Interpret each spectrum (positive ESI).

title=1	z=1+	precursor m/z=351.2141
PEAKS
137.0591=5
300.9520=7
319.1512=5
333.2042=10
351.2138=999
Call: C18H32NaO5+; most likely C18H32O5 as [M+Na]+. No structure assigned. A better scan would help confirm this. (p = 0.77). Retention 378 s. Collision energy 40.
Annotated peaks: 137.0591: C8H9O2+; 333.2042: C18H30NaO4+ (H2O lost); 351.2138: precursor

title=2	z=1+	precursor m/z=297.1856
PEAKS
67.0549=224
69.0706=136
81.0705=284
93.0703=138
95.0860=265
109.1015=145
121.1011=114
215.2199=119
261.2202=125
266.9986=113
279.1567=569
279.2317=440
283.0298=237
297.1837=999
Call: Low-mass fragments fit 121.1011 C9H13+, 109.1015 C8H13+, 95.0860 C7H11+, 93.0703 C7H9+, 81.0705 C6H9+, 69.0706 C5H9+, 67.0549 C5H7+. The spectrum may be mixed. Retention 376 s. Collision energy 40.

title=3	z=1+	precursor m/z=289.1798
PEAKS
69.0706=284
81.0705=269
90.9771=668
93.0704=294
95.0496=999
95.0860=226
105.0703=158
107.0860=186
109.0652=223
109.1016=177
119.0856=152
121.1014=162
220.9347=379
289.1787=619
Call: Tentative composition C18H25O3+. (p = 0.88) The spectrum may be mixed. Retention 376 s. Collision energy 40.
Annotated peaks: 69.0706: C5H9+; 81.0705: C6H9+; 93.0704: C7H9+; 95.0496: C6H7O+; 95.0860: C7H11+; 105.0703: C8H9+; 107.0860: C8H11+; 109.0652: C7H9O+; 109.1016: C8H13+; 119.0856: C9H11+; 121.1014: C9H13+; 289.1787: precursor
Structure candidates for C18H24O3 [M+H]+, most likely first: Estriol, CC12CCC3c4ccc(O)cc4CCC3C1CC(O)C2O (24%); Hynapene B, CC1=C(C=CC=CC(=O)O)C2C(C)CC(C)CC2CC1=O (5%); something else (71%)

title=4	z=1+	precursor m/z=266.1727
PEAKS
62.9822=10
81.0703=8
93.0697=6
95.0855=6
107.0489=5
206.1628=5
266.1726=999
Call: C13H25NNaO3+; most likely C13H25NO3 as [M+Na]+. No structure assigned. Likely class: Fatty Acyls. Another ion of the same compound would help confirm this. (p = 0.92). Retention 377 s. Collision energy 40.
Annotated peaks: 81.0703: C6H9+; 93.0697: C7H9+; 95.0855: C7H11+; 107.0489: C7H7O+; 266.1726: precursor

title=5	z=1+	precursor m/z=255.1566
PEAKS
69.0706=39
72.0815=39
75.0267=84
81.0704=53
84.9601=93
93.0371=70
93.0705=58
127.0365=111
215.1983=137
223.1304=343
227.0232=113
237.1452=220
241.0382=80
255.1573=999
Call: Composition C12H24NaO4+; not identified further. Another ion of the same compound would help confirm this. Retention 375 s. Collision energy 40.

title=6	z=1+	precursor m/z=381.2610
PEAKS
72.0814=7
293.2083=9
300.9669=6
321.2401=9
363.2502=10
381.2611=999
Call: Tentative composition C20H38NaO5+. A better scan would help confirm this. (p = 0.78). Retention 374 s. Collision energy 40.
Annotated peaks: 293.2083: C16H30NaO3+ (C4H8O2 lost); 321.2401: C18H34NaO3+ (C2H4O2 lost); 363.2502: C20H36NaO4+ (H2O lost); 381.2611: precursor

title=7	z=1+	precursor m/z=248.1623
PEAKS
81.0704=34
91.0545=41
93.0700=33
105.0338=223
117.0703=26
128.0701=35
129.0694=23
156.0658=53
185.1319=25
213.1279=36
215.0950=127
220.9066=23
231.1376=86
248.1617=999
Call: Tentative composition C13H23NNaO2+. Another ion of the same compound would help confirm this. (p = 0.86). Retention 374 s. Collision energy 40.
Annotated peaks: 81.0704: C6H9+; 91.0545: C7H7+; 93.0700: C7H9+; 105.0338: C7H5O+; 117.0703: C9H9+; 128.0701: C6H10NO2+; 129.0694: C10H9+; 248.1617: precursor

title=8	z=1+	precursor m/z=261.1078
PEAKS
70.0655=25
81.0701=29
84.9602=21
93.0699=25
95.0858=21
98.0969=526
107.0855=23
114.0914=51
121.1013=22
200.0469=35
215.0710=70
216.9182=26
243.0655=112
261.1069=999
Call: Low-mass fragments fit 98.0969 C6H12N+, 81.0701 C6H9+. The spectrum may be mixed. Retention 374 s. Collision energy 40.

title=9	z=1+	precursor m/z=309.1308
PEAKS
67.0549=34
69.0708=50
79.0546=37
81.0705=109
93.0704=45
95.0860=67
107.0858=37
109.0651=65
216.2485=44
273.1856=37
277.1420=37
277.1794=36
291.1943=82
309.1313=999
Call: Tentative composition C14H22NaO6+. (p = 0.50) The spectrum may be mixed. Retention 377 s. Collision energy 40.
Annotated peaks: 67.0549: C5H7+; 69.0708: C5H9+; 79.0546: C6H7+; 81.0705: C6H9+; 93.0704: C7H9+; 95.0860: C7H11+; 107.0858: C8H11+; 109.0651: C7H9O+; 309.1313: precursor

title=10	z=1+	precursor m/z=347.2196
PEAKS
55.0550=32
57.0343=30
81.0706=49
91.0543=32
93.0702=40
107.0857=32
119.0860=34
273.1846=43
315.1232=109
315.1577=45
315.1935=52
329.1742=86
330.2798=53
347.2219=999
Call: Tentative composition C19H32NaO4+. Another ion of the same compound would help confirm this. (p = 0.90) The spectrum may be mixed. Retention 373 s. Collision energy 40.
Annotated peaks: 55.0550: C4H7+; 57.0343: C3H5O+; 81.0706: C6H9+; 91.0543: C7H7+; 93.0702: C7H9+; 107.0857: C8H11+; 119.0860: C9H11+; 273.1846: C18H25O2+ (CH7NaO2 lost); 315.1935: C18H28NaO3+ (CH4O lost); 347.2219: precursor

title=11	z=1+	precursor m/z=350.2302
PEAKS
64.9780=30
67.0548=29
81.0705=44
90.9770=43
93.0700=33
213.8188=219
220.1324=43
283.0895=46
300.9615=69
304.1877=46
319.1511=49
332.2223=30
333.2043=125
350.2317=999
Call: Tentative composition C18H33NNaO4+. Retention 376 s. Collision energy 40.

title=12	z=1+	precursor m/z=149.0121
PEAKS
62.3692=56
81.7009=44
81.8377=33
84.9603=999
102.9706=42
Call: Likely calcium adduct ion: CaC3H9O4+. (p = 0.96). Retention 375 s. Collision energy 40.

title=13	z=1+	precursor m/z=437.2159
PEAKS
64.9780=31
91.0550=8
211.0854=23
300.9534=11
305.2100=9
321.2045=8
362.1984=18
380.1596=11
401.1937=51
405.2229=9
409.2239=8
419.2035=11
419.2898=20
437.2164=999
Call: Low-mass fragments fit 91.0550 C7H7+. Possible markers: 91.0550 (benzyl or tropylium). The spectrum may be mixed. Retention 374 s. Collision energy 40.

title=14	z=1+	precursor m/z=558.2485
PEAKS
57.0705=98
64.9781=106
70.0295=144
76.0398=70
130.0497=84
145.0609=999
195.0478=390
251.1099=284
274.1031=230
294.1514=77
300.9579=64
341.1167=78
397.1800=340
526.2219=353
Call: Precursor loses CH4O to 526.2219. Low-mass fragments fit 145.0609 C5H9N2O3+, 130.0497 C5H8NO3+, 76.0398 C2H6NO2+, 70.0295 C3H4NO+, 57.0705 C4H9+. Retention 374 s. Collision energy 40.

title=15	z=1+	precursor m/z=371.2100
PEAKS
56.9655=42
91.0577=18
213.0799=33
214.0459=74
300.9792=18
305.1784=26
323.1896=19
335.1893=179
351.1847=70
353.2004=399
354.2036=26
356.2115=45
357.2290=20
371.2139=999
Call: Likely calcium adduct ion: CaC18H35O5+. (p = 0.53). Retention 377 s. Collision energy 40.

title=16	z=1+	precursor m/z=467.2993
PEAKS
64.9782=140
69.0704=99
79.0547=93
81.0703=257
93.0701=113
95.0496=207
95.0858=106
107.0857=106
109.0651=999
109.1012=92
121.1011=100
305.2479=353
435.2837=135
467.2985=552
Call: Precursor loses C6H10O5 to 305.2479. Low-mass fragments fit 121.1011 C9H13+, 109.1012 C8H13+, 109.0651 C7H9O+, 107.0857 C8H11+, 95.0858 C7H11+, 95.0496 C6H7O+, 93.0701 C7H9+, 81.0703 C6H9+, 79.0547 C6H7+, 69.0704 C5H9+. Candidate ion formulas, none certain: C26H43O7+, score 0.39. Retention 377 s. Collision energy 40.

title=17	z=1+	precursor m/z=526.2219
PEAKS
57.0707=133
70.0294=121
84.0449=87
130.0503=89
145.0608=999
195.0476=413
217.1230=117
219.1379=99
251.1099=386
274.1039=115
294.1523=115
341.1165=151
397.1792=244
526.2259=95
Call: Low-mass fragments fit 145.0608 C5H9N2O3+, 130.0503 C5H8NO3+, 84.0449 C4H6NO+, 70.0294 C3H4NO+, 57.0707 C4H9+. Candidate ion formulas, none certain: C24H36N3O8S+, score 0.17. The spectrum may be mixed. Retention 374 s. Collision energy 40.

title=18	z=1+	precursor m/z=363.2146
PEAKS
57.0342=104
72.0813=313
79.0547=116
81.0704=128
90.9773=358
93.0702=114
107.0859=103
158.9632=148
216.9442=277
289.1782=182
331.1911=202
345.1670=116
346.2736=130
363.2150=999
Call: Low-mass fragments fit 107.0859 C8H11+, 93.0702 C7H9+, 81.0704 C6H9+, 79.0547 C6H7+, 72.0813 C4H10N+, 57.0342 C3H5O+. The spectrum may be mixed. Retention 374 s. Collision energy 40.

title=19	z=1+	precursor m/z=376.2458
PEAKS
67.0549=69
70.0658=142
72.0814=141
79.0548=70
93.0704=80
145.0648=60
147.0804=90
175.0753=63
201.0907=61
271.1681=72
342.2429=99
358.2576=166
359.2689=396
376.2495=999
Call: Low-mass fragments fit 93.0704 C7H9+, 79.0548 C6H7+, 72.0814 C4H10N+, 70.0658 C4H8N+, 67.0549 C5H7+. Possible markers: 70.0658 (proline immonium). Retention 377 s. Collision energy 40.

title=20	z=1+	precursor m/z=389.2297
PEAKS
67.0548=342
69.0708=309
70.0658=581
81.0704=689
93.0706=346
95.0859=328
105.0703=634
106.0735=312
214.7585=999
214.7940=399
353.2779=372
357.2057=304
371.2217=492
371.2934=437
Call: Precursor loses CH4O to 357.2057. Low-mass fragments fit 105.0703 C8H9+, 95.0859 C7H11+, 93.0706 C7H9+, 81.0704 C6H9+, 70.0658 C4H8N+, 69.0708 C5H9+, 67.0548 C5H7+. Possible markers: 70.0658 (proline immonium). The spectrum may be mixed. Retention 376 s. Collision energy 40.

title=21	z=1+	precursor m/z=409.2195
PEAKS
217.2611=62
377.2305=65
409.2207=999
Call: Composition C20H34NaO7+; not identified further. A better scan would help confirm this. The spectrum may be mixed. Retention 377 s. Collision energy 40.

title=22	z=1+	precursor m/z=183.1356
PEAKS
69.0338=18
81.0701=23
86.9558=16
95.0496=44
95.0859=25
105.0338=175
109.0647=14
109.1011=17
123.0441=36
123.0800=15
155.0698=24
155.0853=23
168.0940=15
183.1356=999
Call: Low-mass fragments fit 109.1011 C8H13+. Retention 375 s. Collision energy 40.

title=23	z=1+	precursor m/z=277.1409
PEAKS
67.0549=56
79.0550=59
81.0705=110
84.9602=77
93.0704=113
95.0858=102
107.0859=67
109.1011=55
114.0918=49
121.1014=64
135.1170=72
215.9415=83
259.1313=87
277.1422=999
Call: C14H22NaO4+; most likely C14H22O4 as [M+Na]+. No structure assigned. (p = 0.89) The spectrum may be mixed. Retention 376 s. Collision energy 40.
Annotated peaks: 67.0549: C5H7+; 79.0550: C6H7+; 81.0705: C6H9+; 93.0704: C7H9+; 95.0858: C7H11+; 107.0859: C8H11+; 109.1011: C8H13+; 121.1014: C9H13+; 135.1170: C10H15+; 259.1313: C14H20NaO3+ (H2O lost); 277.1422: precursor

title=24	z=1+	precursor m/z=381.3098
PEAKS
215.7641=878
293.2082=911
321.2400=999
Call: Composition C22H41N2O3+; not identified further. A better scan would help confirm this. The spectrum may be mixed. Retention 376 s. Collision energy 40.

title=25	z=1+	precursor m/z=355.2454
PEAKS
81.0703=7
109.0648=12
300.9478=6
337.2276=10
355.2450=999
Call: Tentative composition C18H36NaO5+. A better scan would help confirm this. (p = 0.79). Retention 377 s. Collision energy 40.
Annotated peaks: 81.0703: C6H9+; 109.0648: C7H9O+; 355.2450: precursor

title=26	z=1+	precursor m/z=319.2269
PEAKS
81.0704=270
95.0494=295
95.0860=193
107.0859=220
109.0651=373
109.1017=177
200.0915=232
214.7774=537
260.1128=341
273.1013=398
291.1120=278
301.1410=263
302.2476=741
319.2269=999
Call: Composition C20H31O3+; not identified further. Another ion of the same compound would help confirm this. The spectrum may be mixed. Retention 376 s. Collision energy 40.

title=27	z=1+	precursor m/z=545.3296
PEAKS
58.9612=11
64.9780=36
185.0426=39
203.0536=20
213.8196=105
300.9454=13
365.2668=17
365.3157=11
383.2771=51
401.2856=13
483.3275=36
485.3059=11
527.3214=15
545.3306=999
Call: Precursor loses H2O to 527.3214, C6H10O5 to 383.2771, C6H12O6 to 365.2668. Retention 376 s. Collision energy 40.

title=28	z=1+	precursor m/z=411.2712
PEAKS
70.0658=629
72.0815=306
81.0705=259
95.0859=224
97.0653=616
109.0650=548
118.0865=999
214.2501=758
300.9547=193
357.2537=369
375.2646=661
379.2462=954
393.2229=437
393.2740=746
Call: Precursor loses CH4O to 379.2462. Low-mass fragments fit 118.0865 C5H12NO2+, 109.0650 C7H9O+, 97.0653 C6H9O+, 95.0859 C7H11+, 81.0705 C6H9+, 72.0815 C4H10N+, 70.0658 C4H8N+. Possible markers: 70.0658 (proline immonium). The spectrum may be mixed. Retention 374 s. Collision energy 40.

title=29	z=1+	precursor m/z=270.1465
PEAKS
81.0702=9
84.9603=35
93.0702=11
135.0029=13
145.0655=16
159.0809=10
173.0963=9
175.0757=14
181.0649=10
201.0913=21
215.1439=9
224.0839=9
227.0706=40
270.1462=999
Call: Low-mass fragments fit 93.0702 C7H9+, 81.0702 C6H9+. Retention 374 s. Collision energy 40.

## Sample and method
Source: Triticum aestivum
Instrument: Thermo Q Exactive HF-X Orbitrap
Strain: Zhoumai 22
Extract: 80% methanol
Material: grain
Method: positive polarity, C18
Sample: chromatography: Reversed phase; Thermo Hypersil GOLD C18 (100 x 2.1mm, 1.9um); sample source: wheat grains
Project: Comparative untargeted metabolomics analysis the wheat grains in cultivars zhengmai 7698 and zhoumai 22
